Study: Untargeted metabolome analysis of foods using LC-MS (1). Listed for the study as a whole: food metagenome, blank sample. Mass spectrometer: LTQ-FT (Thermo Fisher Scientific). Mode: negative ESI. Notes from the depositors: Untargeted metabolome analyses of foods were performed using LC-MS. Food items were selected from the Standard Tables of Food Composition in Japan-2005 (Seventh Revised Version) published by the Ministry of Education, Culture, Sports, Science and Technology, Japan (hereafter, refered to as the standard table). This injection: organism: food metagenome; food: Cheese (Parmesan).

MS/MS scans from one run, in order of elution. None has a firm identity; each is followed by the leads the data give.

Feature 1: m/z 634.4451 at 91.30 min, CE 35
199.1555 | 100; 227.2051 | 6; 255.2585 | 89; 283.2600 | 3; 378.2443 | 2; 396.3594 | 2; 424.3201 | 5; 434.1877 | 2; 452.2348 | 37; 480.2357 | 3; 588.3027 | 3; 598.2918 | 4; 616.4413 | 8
Ion formula probably C33H65NO8P-. This scan alone may not settle the call. Much of the strong signal is not assigned to this ion.

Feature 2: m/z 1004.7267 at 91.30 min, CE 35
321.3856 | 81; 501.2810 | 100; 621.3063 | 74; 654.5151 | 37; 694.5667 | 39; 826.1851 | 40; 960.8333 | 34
Ion formula probably C54H102NO15-.
Peak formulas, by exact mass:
- 694.5667 C41H76NO7-
- 654.5151 C34H72NO10-

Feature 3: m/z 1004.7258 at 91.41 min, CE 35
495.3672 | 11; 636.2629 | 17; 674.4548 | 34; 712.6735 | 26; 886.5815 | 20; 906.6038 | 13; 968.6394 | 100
Ion formula probably C54H102NO15-. Much of the strong signal is not assigned to this ion.

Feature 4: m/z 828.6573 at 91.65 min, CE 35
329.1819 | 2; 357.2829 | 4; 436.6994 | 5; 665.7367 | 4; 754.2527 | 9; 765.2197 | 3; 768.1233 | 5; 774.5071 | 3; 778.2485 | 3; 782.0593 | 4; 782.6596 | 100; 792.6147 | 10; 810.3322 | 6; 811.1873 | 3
Ion formula probably C47H90NO10-.

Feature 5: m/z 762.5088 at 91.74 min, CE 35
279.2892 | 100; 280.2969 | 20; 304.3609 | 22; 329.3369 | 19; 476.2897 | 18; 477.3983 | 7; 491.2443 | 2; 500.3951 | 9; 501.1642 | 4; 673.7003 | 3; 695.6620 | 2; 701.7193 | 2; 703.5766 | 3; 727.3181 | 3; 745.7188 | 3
Ion formula probably C43H73NO8P-. This scan alone may not settle the call. Much of the strong signal is not assigned to this ion.

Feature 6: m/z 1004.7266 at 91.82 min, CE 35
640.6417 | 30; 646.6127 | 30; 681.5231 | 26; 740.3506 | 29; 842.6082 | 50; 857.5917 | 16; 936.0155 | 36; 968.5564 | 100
Ion formula probably C54H102NO15-. Much of the strong signal is not assigned to this ion.

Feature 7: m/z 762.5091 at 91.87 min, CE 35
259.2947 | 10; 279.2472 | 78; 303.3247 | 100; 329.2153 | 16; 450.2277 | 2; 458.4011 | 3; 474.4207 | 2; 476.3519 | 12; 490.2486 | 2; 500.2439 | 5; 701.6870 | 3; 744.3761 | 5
Ion formula probably C43H73NO8P-. This scan alone may not settle the call.
Peak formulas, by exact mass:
- 500.2439 C24H39NO8P-

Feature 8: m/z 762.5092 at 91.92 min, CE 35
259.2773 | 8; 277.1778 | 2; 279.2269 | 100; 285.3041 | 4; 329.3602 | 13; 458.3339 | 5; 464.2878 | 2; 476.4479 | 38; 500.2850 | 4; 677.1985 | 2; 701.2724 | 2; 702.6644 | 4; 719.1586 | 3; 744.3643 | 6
Likely formula C43H74NO8P ([M-H]-, ion C43H73NO8P-).
Peak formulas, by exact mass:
- 476.4479 C31H58NO2-

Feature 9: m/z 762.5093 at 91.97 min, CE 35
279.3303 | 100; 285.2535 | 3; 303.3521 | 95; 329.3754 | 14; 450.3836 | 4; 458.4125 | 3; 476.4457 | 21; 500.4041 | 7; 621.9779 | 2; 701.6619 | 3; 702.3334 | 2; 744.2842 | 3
Ion formula probably C43H73NO8P-. This scan alone may not settle the call. Much of the strong signal is not assigned to this ion.

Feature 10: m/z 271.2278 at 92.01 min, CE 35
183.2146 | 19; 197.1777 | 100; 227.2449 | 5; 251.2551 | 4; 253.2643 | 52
Ion formula C16H31O3-; adduct and structure open. This scan alone may not settle the call. Much of the strong signal is not assigned to this ion.

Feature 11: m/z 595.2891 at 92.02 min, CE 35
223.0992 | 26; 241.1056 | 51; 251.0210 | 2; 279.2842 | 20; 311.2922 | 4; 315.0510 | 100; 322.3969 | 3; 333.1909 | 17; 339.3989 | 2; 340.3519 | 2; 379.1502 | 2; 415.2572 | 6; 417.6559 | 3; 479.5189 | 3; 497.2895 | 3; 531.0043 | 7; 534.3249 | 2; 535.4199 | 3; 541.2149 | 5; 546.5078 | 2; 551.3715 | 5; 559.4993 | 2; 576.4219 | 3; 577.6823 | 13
Ion formula probably C27H48O12P-.
Peak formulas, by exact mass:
- 333.1909 C16H29O7-
- 223.0992 C12H15O4-

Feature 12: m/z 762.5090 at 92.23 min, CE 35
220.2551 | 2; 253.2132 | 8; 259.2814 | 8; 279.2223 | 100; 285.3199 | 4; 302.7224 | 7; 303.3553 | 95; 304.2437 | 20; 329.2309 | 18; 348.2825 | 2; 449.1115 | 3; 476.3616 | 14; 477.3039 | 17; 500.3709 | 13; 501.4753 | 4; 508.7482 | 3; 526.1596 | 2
A weak lead: PE O-38:7;O, C43H74NO8P, [M-H]-.
Peak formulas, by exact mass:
- 329.2309 C18H33O5-

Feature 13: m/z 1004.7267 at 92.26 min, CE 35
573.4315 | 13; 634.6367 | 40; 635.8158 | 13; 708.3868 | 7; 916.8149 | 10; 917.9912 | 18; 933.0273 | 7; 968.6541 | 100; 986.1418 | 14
Ion formula probably C54H102NO15-. Much of the strong signal is not assigned to this ion.

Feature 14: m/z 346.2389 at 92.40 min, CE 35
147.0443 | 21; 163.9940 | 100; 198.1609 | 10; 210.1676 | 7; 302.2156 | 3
Ion formula probably C21H32NO3-. Much of the strong signal is not assigned to this ion.

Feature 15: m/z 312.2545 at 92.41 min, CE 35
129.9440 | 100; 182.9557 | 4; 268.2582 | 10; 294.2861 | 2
Ion formula probably C18H34NO3-. Much of the strong signal is not assigned to this ion.

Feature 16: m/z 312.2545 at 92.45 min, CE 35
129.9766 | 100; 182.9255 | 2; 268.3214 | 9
Ion formula probably C18H34NO3-. Much of the strong signal is not assigned to this ion.
